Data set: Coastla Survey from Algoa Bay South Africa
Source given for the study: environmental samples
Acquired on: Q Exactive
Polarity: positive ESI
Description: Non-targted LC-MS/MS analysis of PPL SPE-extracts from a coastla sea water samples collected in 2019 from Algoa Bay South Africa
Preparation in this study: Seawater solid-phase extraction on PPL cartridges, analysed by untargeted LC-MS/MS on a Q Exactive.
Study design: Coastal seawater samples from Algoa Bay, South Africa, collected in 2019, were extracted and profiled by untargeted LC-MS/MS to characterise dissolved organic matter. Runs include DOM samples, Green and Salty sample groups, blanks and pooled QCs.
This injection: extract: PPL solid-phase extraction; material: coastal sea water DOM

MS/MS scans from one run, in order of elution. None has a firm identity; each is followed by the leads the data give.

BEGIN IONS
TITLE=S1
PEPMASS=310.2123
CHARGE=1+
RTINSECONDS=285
98.0605 10 C5H8NO+
99.0445 16 C5H7O2+
116.0709 7 C5H10NO2+
140.0818 4 C6H10N3O+
158.0924 64 C6H12N3O2+
224.1390 3 C11H18N3O2+
226.1548 8 C11H20N3O2+
242.1498 52 C11H20N3O3+
310.2123 100 C16H28N3O3+ (precursor)
END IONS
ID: Ion formula probably C16H28N3O3+. A better scan would help confirm this. Confidence 0.84.

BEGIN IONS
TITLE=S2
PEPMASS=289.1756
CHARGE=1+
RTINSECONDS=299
118.0864 19 C5H12NO2+
144.1018 100 C7H14NO2+
172.0967 13 C8H14NO3+
END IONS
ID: C13H25N2O5+; most likely C13H24N2O5 as [M+H]+. No structure assigned. Class: Carboxylic acids and derivatives. Confidence 0.83.

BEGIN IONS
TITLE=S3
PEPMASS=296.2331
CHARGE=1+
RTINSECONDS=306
84.0814 2 C5H10N+
85.0653 10 C5H9O+
102.0918 14 C5H12NO+
126.1027 3 C6H12N3+
127.0864 1 C6H11N2O+
128.1183 1 C6H14N3+
144.1131 19 C6H14N3O+
212.1757 10 C11H22N3O+
228.1706 20 C11H22N3O2+
246.1130 1
253.0797 1
296.2331 100 C16H30N3O2+ (precursor)
END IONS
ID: C16H30N3O2+; most likely C16H29N3O2 as [M+H]+. No structure assigned. Confidence 0.79.

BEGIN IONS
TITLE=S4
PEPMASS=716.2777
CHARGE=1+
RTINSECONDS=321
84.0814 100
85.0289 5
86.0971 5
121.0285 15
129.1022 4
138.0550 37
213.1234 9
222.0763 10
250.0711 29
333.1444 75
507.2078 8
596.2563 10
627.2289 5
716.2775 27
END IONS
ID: Fragments with one fitting formula: 138.0550 C7H8NO2+, 86.0971 C5H12N+, 84.0814 C5H10N+. Possible markers: 84.0814 (lysine or pipecolate immonium).

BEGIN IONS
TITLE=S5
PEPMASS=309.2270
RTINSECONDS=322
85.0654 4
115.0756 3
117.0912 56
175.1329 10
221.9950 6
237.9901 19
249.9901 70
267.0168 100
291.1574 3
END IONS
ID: Ion formula probably C15H33O6+. Much of the strong signal is not assigned to this ion.

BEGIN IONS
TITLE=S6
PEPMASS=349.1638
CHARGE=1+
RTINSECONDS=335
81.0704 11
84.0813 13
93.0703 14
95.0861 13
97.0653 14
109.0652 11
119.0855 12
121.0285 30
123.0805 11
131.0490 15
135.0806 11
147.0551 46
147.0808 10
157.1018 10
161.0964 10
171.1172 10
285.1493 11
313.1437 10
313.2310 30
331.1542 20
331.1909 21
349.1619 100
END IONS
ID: Neutral losses: H2O to 331.1542, 2 H2O to 313.1437, CH2O2 + H2O to 285.1493. Fragments with one fitting formula: 171.1172 C13H15+, 157.1018 C12H13+, 135.0806 C9H11O+, 123.0805 C8H11O+, 119.0855 C9H11+, 109.0652 C7H9O+, 97.0653 C6H9O+, 95.0861 C7H11+, 93.0703 C7H9+, 84.0813 C5H10N+, 81.0704 C6H9+. Possible markers: 84.0813 (lysine or pipecolate immonium).

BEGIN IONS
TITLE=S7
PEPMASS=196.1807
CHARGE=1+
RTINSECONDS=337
84.0814 5 C5H10N+ from *NCC=C(C)C
128.1183 100 C6H14N3+ from *NC(=N)NCC=C(C)C
140.1182 30 C7H14N3+ from *CNC(=N)NCC=C(C)C
196.1808 99 C11H22N3+ (precursor)
END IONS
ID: Likely Pterogynidine, CC(C)=CCNC(=N)NCC=C(C)C (C11H21N3, [M+H]+). Confidence 0.71.
Structure candidates for C11H21N3 [M+H]+, most likely first: Pterogynidine, CC(C)=CCNC(=N)NCC=C(C)C 0.71 | none of these 0.29

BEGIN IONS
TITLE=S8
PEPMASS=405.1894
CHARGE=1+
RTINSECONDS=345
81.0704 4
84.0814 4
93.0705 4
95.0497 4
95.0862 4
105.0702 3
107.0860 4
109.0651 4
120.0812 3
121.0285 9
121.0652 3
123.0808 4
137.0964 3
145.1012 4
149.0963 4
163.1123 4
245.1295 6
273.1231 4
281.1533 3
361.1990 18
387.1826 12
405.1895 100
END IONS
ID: Fragments with one fitting formula: 163.1123 C11H15O+, 149.0963 C10H13O+, 145.1012 C11H13+, 137.0964 C9H13O+, 123.0808 C8H11O+, 121.0652 C8H9O+, 120.0812 C8H10N+, 109.0651 C7H9O+, 107.0860 C8H11+, 105.0702 C8H9+, 95.0862 C7H11+, 95.0497 C6H7O+, 93.0705 C7H9+, 84.0814 C5H10N+, 81.0704 C6H9+. Possible markers: 120.0812 (phenylalanine immonium), 84.0814 (lysine or pipecolate immonium).

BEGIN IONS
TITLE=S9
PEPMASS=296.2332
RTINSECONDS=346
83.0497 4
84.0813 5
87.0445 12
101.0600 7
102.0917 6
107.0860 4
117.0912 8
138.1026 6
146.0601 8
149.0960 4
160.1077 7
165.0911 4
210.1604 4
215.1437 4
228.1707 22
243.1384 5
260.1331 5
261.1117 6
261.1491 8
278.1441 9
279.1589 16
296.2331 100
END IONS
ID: Neutral losses: C5H8 to 228.1707. Fragments with one fitting formula: 149.0960 C10H13O+, 138.1026 C7H12N3+, 117.0912 C6H13O2+, 107.0860 C8H11+, 102.0917 C5H12NO+, 101.0600 C5H9O2+, 87.0445 C4H7O2+, 84.0813 C5H10N+, 83.0497 C5H7O+. Possible markers: 84.0813 (lysine or pipecolate immonium).

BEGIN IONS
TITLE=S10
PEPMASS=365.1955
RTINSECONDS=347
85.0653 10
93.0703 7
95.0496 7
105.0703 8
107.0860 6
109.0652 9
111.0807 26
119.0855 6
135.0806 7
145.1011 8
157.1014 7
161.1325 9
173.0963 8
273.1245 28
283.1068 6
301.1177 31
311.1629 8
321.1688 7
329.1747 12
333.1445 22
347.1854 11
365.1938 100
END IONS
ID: Neutral losses: H2O to 347.1854, 2 H2O to 329.1747. Fragments with one fitting formula: 161.1325 C12H17+, 157.1014 C12H13+, 145.1011 C11H13+, 135.0806 C9H11O+, 119.0855 C9H11+, 111.0807 C7H11O+, 109.0652 C7H9O+, 107.0860 C8H11+, 105.0703 C8H9+, 95.0496 C6H7O+, 93.0703 C7H9+, 85.0653 C5H9O+.

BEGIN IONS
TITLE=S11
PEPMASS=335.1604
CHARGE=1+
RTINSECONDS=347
162.0549 4 C9H8NO2+
164.0706 5 C9H10NO2+
208.0603 5 C10H10NO4+
229.1342 12 C14H17N2O+
257.1284 100 C15H17N2O2+
259.1440 5 C15H19N2O2+
275.1021 3
285.1232 13 C16H17N2O3+
303.1339 39 C16H19N2O4+
317.1116 10
END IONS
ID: C17H23N2O5+; most likely C17H22N2O5 as [M+H]+. No structure assigned. Confidence 0.83.

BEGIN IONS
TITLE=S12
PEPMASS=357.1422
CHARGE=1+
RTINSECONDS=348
95.0496 4
109.0653 4
119.0858 4
123.0804 4
226.0982 4
238.0974 5
240.1138 4
254.0921 7
264.0768 8
265.1081 33 C14H17O5+
281.1260 16 C15H18N2NaO2+
282.0866 8
293.1024 6
311.1136 61 C16H18NNaO4+•
312.0057 3
325.1157 40 C16H18N2NaO4+
339.1083 100
END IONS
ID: C17H22N2NaO5+; most likely C17H22N2O5 as [M+Na]+. No structure assigned. This ion alone may not settle the call. Confidence 0.80.

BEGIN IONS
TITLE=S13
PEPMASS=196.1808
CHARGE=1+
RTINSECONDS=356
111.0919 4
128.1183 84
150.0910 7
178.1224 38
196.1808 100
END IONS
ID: Neutral losses: C5H8 to 128.1183. Fragments with one fitting formula: 128.1183 C6H14N3+.

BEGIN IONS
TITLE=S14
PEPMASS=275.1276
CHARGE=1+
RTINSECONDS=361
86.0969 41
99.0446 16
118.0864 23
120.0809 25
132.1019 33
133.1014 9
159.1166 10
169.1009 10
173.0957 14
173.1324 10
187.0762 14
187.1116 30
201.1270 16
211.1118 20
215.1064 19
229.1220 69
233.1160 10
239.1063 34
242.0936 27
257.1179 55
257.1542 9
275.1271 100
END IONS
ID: Neutral losses: H2O to 257.1179, 2 H2O to 239.1063, CH2O2 to 229.1220, CH2O2 + H2O to 211.1118. Fragments with one fitting formula: 173.1324 C13H17+, 133.1014 C10H13+, 132.1019 C6H14NO2+, 120.0809 C8H10N+, 118.0864 C5H12NO2+, 99.0446 C5H7O2+, 86.0969 C5H12N+. Possible markers: 120.0809 (phenylalanine immonium), 86.0969 (leucine or isoleucine immonium).

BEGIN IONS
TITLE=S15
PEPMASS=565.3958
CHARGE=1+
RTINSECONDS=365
112.0759 24 C6H10NO+
115.0868 100 C5H11N2O+
116.0707 4 C5H10NO2+
120.0808 16 C8H10N+
129.1024 4
166.0862 9 C9H12NO2+
170.1174 11 C9H16NO2+
245.1289 4
246.1121 5
250.2157 9
263.1389 30 C14H19N2O3+
268.2269 5 C16H30NO2+
276.1701 6
280.1654 39 C14H22N3O3+
304.1656 10 C16H22N3O3+
322.1736 7
365.2801 4
512.3480 6 C30H46N3O4+
530.3586 37 C30H48N3O5+
534.8068 8
547.3850 14 C30H51N4O5+
565.3948 43 C30H53N4O6+ (precursor)
END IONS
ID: Ion formula probably C30H53N4O6+. Confidence 0.65.
